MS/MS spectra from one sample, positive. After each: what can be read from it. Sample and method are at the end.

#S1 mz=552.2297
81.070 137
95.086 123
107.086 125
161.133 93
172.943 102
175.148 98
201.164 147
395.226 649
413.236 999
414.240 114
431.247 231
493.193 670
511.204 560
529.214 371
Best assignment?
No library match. Formula candidates: C23H38NO14+ (80% of fragment height). Small ions: 161.133 C12H17+, 107.086 C8H11+, 95.086 C7H11+, 81.070 C6H9+. Elutes at 277 s.

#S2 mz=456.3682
73.065 126 C4H9O+
95.085 108 C7H11+
129.091 311 C7H13O2+
145.101 107 C11H13+
159.117 93 C12H15+
213.164 87 C16H21+
227.179 96 C17H23+
253.195 140
323.273 105 C24H35+
349.289 166
367.300 181 C26H39O+
385.310 999 C26H41O2+
386.313 137
403.320 268 C26H43O3+
Annotation?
Tentatively CC(O)C(O)CCC(C)C1CCC2C3C(O)CC4CC(O)CCC4(C)C3CC(O)C12C or a related isomer (C26H46O5, [M+NH4]+). Class: Steroids and steroid derivatives. Elutes at 288 s.
Possible structures for C26H46O5 [M+NH4]+ (probability): CC(O)C(O)CCC(C)C1CCC2C3C(O)CC4CC(O)CCC4(C)C3CC(O)C12C 0.22; CC(CCC(O)CCO)C1CCC2C3C(O)CC4CC(O)CCC4(C)C3CC(O)C12C 0.13; other 0.65

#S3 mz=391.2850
57.070 103 C4H9+
71.086 161 C5H11+
81.070 206 C6H9+
93.070 198 C7H9+
95.085 253 C7H11+
107.086 133 C8H11+
133.101 179
135.117 333 C10H15+
149.023 999 C8H5O3+
149.133 246 C11H17+
159.117 135 C12H15+
177.127 322 C12H17O+
195.138 539 C12H19O2+
255.159 211 C14H23O4+
Which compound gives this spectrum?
Tentative composition C24H39O4+. A better scan would help confirm this. Elutes at 285 s.

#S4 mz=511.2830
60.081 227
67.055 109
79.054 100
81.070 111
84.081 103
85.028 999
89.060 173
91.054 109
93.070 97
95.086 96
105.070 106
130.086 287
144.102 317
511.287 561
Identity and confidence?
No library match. Formula candidates: C26H43N2O6S+ (100% of fragment height). Under C26H43N2O6S+: fragment formulas: 144.102 C7H14NO2+, 130.086 C6H12NO2+, 105.070 C8H9+, 95.086 C7H11+, 93.070 C7H9+, 91.054 C7H7+, 85.028 C4H5O2+, 84.081 C5H10N+, 81.070 C6H9+, 79.054 C6H7+, 67.055 C5H7+, 60.081 C3H10N+. Elutes at 283 s.

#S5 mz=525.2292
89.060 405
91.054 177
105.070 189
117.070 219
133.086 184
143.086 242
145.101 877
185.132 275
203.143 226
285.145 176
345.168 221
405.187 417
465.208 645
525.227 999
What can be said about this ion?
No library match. Formula candidates: C21H37N2O13+ (95% of fragment height); C24H38NaO11+ (100% of fragment height). Losses from the precursor: C2H4O2 to 465.208, C6H12O6 to 345.168. Small ions: 145.101 C11H13+, 143.086 C11H11+, 117.070 C9H9+, 105.070 C8H9+, 91.054 C7H7+, 89.060 C4H9O2+. Commonly read as 91.054 (benzyl or tropylium), 89.060 (polyethylene glycol unit), though other structures fit. Elutes at 284 s.

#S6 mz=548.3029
73.029 237 C3H5O2+
81.070 164 C6H9+
87.044 213 C4H7O2+
89.060 999
93.070 125 C7H9+
95.085 143 C7H11+
107.086 110 C8H11+
121.101 114 C9H13+
133.086 469
133.101 113
145.101 125 C11H13+
409.273 190 C27H37O3+
530.291 132
548.299 208 C30H46NO6S+ precursor
What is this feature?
Ion formula C30H46NO6S+; adduct and structure open. A better scan would help confirm this. Elutes at 284 s.

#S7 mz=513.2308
81.070 243 C6H9+
83.049 788 C5H7O+
91.054 190 C7H7+
95.085 190 C7H11+
117.070 209 C9H9+
119.085 223 C9H11+
131.086 353 C10H11+
145.101 409 C11H13+
147.117 497 C11H15+
173.133 229 C13H17+
191.143 429 C13H19O+
393.188 266 C19H30NaO7+
453.209 592 C21H34NaO9+
513.230 999 C23H38NaO11+ precursor
What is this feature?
Likely formula C23H38O11 ([M+Na]+, ion C23H38NaO11+). This ion alone may not settle the call. Elutes at 275 s.

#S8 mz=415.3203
81.070 352 C6H9+
89.060 999
95.085 319 C7H11+
109.101 626 C8H13+
127.112 170 C8H15O+
133.086 483
145.101 207 C11H13+
169.101 185 C13H13+
251.179 250
253.195 185 C19H25+
361.289 166 C27H37+
379.300 426 C27H39O+
397.311 303 C27H41O2+
415.322 279 C27H43O3+ precursor
Best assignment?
Likely formula C27H42O3 ([M+H]+, ion C27H43O3+). Elutes at 283 s.

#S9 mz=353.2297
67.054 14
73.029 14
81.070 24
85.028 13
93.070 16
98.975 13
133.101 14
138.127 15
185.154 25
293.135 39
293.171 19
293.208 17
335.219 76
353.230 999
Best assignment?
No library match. Formula: undetermined. Losses from the precursor: H2O to 335.219, C2H4O2 to 293.208. Small ions: 138.127 C9H16N+, 93.070 C7H9+, 85.028 C4H5O2+, 81.070 C6H9+, 73.029 C3H5O2+, 67.054 C5H7+. Elutes at 285 s.

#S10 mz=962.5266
79.054 123 C6H7+
81.034 193 C5H5O+
81.070 68 C6H9+
83.049 91 C5H7O+
91.054 72 C7H7+
93.070 65 C7H9+
95.049 82 C6H7O+
95.086 65 C7H11+
105.070 84 C8H9+
131.086 87 C10H11+
357.279 999 C24H37O2+
358.283 114
375.290 62 C24H39O3+
392.316 328 C24H42NO3+
Which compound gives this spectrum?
Tentatively CC(CCC(=O)O)C1CCC2C3CCC4CC(OS(=O)(=O)O)CCC4(C)C3CC(O)C12C or a related isomer (C24H40O7S, [2M+NH4]+). This ion alone may not settle the call. Elutes at 277 s.

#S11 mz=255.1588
84.960 109
85.028 101 C4H5O2+
95.085 89 C7H11+
109.101 173 C8H13+
139.075 128 C8H11O2+
149.133 126 C11H17+
151.148 108 C11H19+
167.143 91 C11H19O+
176.938 85
195.138 999 C12H19O2+
204.933 97
232.928 241
250.939 123
255.158 85 C14H23O4+ precursor
Best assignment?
Likely formula C14H22O4 ([M+H]+, ion C14H23O4+). Elutes at 279 s.

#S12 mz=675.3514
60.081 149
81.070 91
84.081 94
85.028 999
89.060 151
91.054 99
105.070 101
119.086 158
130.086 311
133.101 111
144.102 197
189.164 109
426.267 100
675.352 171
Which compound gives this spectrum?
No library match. Formula: undetermined. Small ions: 144.102 C7H14NO2+, 130.086 C6H12NO2+, 119.086 C9H11+, 105.070 C8H9+, 91.054 C7H7+, 89.060 C4H9O2+, 85.028 C4H5O2+, 84.081 C5H10N+, 81.070 C6H9+, 60.081 C3H10N+. Commonly read as 89.060 (polyethylene glycol unit), 85.028 (the acylcarnitine marker), though other structures fit. Elutes at 278 s.

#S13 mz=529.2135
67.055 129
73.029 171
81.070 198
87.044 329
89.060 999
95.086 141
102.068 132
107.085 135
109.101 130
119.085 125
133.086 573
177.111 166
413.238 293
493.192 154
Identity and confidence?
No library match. Formula candidates: C21H37O15+ (100% of fragment height); C22H33N4O11+ (100% of fragment height). The first would be C21H36O15 as [M+H]+. Under C21H37O15+: main product ions: 493.192 C21H33O13+, 413.238 C18H37O10+, 177.111 C8H17O4+, 119.085 C9H11+, 109.101 C8H13+, 107.085 C8H11+, 95.086 C7H11+, 89.060 C4H9O2+, 87.044 C4H7O2+, 81.070 C6H9+, 73.029 C3H5O2+, 67.055 C5H7+. Losses from the precursor: 2 H2O to 493.192. Elutes at 278 s.

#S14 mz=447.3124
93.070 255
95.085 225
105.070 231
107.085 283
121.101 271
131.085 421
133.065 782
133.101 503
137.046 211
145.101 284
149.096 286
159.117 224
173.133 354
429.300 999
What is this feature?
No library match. Formula candidates: C28H39N4O+ (96% of fragment height). Small ions: 173.133 C13H17+, 159.117 C12H15+, 149.096 C10H13O+, 145.101 C11H13+, 137.046 C5H5N4O+, 131.085 C10H11+, 121.101 C9H13+, 107.085 C8H11+, 105.070 C8H9+, 95.085 C7H11+, 93.070 C7H9+. Elutes at 287 s.

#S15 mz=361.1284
67.055 245 C5H7+
79.054 399 C6H7+
81.070 426 C6H9+
93.070 762 C7H9+
95.086 393 C7H11+
107.085 370 C8H11+
121.101 931 C9H13+
135.117 243 C10H15+
165.128 880 C11H17O+
202.962 844
220.973 243
225.149 290
263.162 999
338.911 289
What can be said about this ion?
Tentative composition C19H21O7+. This spectrum alone may not be enough to confirm it. Elutes at 289 s.

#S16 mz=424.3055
209.132 82 C16H17+
225.164 64 C17H21+
227.143 95 C16H19O+
235.148 159
245.153 198
253.158 176
271.169 299
297.184 80
317.226 202
335.237 508 C24H31O+
353.248 999 C24H33O2+
354.251 106
371.258 356 C24H35O3+
389.269 207 C24H37O4+
Which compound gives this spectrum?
[M+NH4]+ of C24H38O5; best candidate, uncertain: 7-Ketodeoxycholic acid, CC(CCC(=O)O)C1CCC2C3C(=O)CC4CC(O)CCC4(C)C3CC(O)C12C. Elutes at 274 s.
Possible structures for C24H38O5 [M+NH4]+ (probability): 7-Ketodeoxycholic acid, CC(CCC(=O)O)C1CCC2C3C(=O)CC4CC(O)CCC4(C)C3CC(O)C12C 0.67; other 0.33

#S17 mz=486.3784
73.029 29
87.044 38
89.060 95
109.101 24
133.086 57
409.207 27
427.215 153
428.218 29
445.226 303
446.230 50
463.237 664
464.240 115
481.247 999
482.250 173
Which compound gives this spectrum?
Ion formula C27H52NO6+; adduct and structure open. A better scan would help confirm this. Much of the strong signal is not assigned to this ion. Elutes at 274 s.

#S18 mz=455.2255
67.055 152 C5H7+
71.049 187 C4H7O+
85.065 840 C5H9O+
91.054 150 C7H7+
93.070 190 C7H9+
95.086 221 C7H11+
105.070 175 C8H9+
107.086 151 C8H11+
119.085 209 C9H11+
133.101 285
175.148 176 C13H19+
335.182 249 C17H28NaO5+
395.205 612
455.224 999 C21H36NaO9+ precursor
Which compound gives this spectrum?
Likely formula C21H36O9 ([M+Na]+, ion C21H36NaO9+). Elutes at 281 s.

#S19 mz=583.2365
73.029 362 C3H5O2+
87.044 306 C4H7O2+
89.060 999 C4H9O2+
95.049 301 C6H7O+
117.070 197 C9H9+
133.086 480
143.086 667 C11H11+
159.117 142 C12H15+
177.112 180 C8H17O4+
201.127 310 C14H17O+
403.172 144 C20H28NaO7+
463.192 218 C22H32NaO9+
523.214 288 C24H36NaO11+
583.233 392 C26H40NaO13+ precursor
Best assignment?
Tentative composition C26H40NaO13+. A better scan would help confirm this. Elutes at 281 s.

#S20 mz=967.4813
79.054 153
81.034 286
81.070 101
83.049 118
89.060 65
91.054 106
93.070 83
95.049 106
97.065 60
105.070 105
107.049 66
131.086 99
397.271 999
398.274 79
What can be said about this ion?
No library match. Formula: undetermined. Small ions: 131.086 C10H11+, 107.049 C7H7O+, 105.070 C8H9+, 97.065 C6H9O+, 95.049 C6H7O+, 93.070 C7H9+, 91.054 C7H7+, 89.060 C4H9O2+, 83.049 C5H7O+, 81.070 C6H9+, 81.034 C5H5O+, 79.054 C6H7+. Elutes at 278 s.

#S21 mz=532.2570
81.070 309 C6H9+
91.054 432 C7H7+
100.021 279 C4H6NS+
105.070 569 C8H9+
119.086 657 C9H11+
123.117 241 C9H15+
133.101 493
146.027 999 C5H8NO2S+
147.117 290 C11H15+
188.038 497 C7H10NO3S+
189.164 819 C14H21+
200.037 737 C8H10NO3S+
248.059 519 C9H14NO5S+
266.069 761 C9H16NO6S+
Annotation?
Tentative composition C25H42NO9S+. Elutes at 286 s.

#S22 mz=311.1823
67.055 60 C5H7+
81.070 122 C6H9+
85.065 49 C5H9O+
89.060 44 C4H9O2+
95.086 259 C7H11+
99.080 57 C6H11O+
109.101 220 C8H13+
113.096 58 C7H13O+
169.159 77 C11H21O+
251.125 57 C12H20NaO4+
251.162 181 C13H24NaO3+
275.201 46
288.927 45
311.181 999 C15H28NaO5+ precursor
Best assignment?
Likely formula C15H28O5 ([M+Na]+, ion C15H28NaO5+). A better scan would help confirm this. Elutes at 286 s.

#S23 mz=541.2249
87.044 328 C4H7O2+
89.060 961 C4H9O2+
119.086 251 C9H11+
133.086 512
157.101 266 C12H13+
159.117 822 C12H15+
183.117 286 C14H15+
219.138 480 C14H19O2+
241.120 457 C14H18NaO2+
301.140 445 C16H22NaO4+
361.163 403 C18H26NaO6+
421.183 497 C20H30NaO8+
481.202 498 C22H34NaO10+
541.224 999 C24H38NaO12+ precursor
Best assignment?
Tentative composition C24H38NaO12+. Elutes at 284 s.

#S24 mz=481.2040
81.070 157 C6H9+
89.060 253 C4H9O2+
93.070 125 C7H9+
95.086 112 C7H11+
107.085 104 C8H11+
119.086 155 C9H11+
157.101 111 C12H13+
159.117 286 C12H15+
173.133 106 C13H17+
219.138 170 C14H19O2+
301.140 184 C16H22NaO4+
361.163 332 C18H26NaO6+
421.183 655 C20H30NaO8+
481.203 999 C22H34NaO10+ precursor
Identity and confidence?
Likely formula C22H34O10 ([M+Na]+, ion C22H34NaO10+). Elutes at 286 s.

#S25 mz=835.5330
67.055 310 C5H7+
79.054 679 C6H7+
81.034 999 C5H5O+
81.070 388 C6H9+
83.049 608 C5H7O+
89.060 542
91.054 394 C7H7+
93.070 355 C7H9+
95.049 478 C6H7O+
97.065 277 C6H9O+
105.070 432 C8H9+
131.085 434 C10H11+
133.086 287
429.261 717 C24H38NaO5+
What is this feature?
Tentative composition C48H76NaO10+. Elutes at 276 s.

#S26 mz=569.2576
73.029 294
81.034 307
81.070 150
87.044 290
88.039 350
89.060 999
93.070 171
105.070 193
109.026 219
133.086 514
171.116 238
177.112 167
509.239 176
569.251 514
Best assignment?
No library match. Formula: undetermined. Small ions: 171.116 C13H15+, 105.070 C8H9+, 93.070 C7H9+, 89.060 C4H9O2+, 88.039 C3H6NO2+, 87.044 C4H7O2+, 81.070 C6H9+, 81.034 C5H5O+, 73.029 C3H5O2+. Commonly read as 89.060 (polyethylene glycol unit), though other structures fit. Elutes at 285 s.

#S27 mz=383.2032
79.054 139 C6H7+
81.070 322 C6H9+
85.065 186 C5H9O+
93.070 306 C7H9+
95.086 116 C7H11+
99.080 406 C6H11O+
107.086 139 C8H11+
121.101 304 C9H13+
163.148 149 C12H19+
263.126 91 C13H20NaO4+
263.161 152 C14H24NaO3+
323.144 302
323.181 511
383.202 999 C18H32NaO7+ precursor
What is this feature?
Likely formula C18H32O7 ([M+Na]+, ion C18H32NaO7+). Elutes at 280 s.

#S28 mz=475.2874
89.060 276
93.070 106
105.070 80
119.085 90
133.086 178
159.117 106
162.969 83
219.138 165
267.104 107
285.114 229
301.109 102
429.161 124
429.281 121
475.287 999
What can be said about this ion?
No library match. Formula: undetermined. Losses from the precursor: CH2O2 to 429.281. Small ions: 159.117 C12H15+, 119.085 C9H11+, 105.070 C8H9+, 93.070 C7H9+, 89.060 C4H9O2+. Commonly read as 89.060 (polyethylene glycol unit), though other structures fit. Elutes at 289 s.

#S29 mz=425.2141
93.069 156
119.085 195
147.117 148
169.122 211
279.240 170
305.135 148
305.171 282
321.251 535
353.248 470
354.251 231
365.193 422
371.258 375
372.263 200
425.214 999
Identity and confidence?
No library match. Formula: undetermined. Losses from the precursor: C2H4O2 to 365.193. Small ions: 169.122 C10H17O2+, 147.117 C11H15+, 119.085 C9H11+, 93.069 C7H9+. Elutes at 285 s.

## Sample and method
Organism or sample type: Homo sapiens
Acquired on: Q Exactive
Study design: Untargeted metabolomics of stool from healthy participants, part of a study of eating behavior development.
Sample: material: stool; method: C18 RP-UHPLC, Q Exactive, positive mode; extract: ethanol-water (9:1); clinical group: healthy
Data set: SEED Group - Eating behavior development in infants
Keywords: Metabolomics
